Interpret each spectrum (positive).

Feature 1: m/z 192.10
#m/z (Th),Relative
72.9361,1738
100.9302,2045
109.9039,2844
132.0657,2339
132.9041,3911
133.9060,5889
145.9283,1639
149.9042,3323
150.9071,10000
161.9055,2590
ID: Likely inorganic or metal-containing ion. A better scan would help confirm this. (p = 0.78). It comes off at 9.1 min.

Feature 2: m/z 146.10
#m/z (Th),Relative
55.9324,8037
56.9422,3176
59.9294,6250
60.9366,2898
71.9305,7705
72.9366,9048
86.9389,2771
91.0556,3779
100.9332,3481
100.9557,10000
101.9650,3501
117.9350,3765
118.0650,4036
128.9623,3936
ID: Likely inorganic or metal-containing ion. (p = 0.80). It comes off at 9.1 min.

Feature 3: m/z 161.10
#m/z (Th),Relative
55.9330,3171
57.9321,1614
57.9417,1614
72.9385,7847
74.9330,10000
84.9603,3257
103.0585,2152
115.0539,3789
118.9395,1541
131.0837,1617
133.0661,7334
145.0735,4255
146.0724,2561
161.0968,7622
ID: Likely inorganic or metal-containing ion. A better scan would help confirm this. (p = 0.78). It comes off at 9.1 min.

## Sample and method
Mass spectrometer: ABI Sciex 5600 TripleTOF
Sample: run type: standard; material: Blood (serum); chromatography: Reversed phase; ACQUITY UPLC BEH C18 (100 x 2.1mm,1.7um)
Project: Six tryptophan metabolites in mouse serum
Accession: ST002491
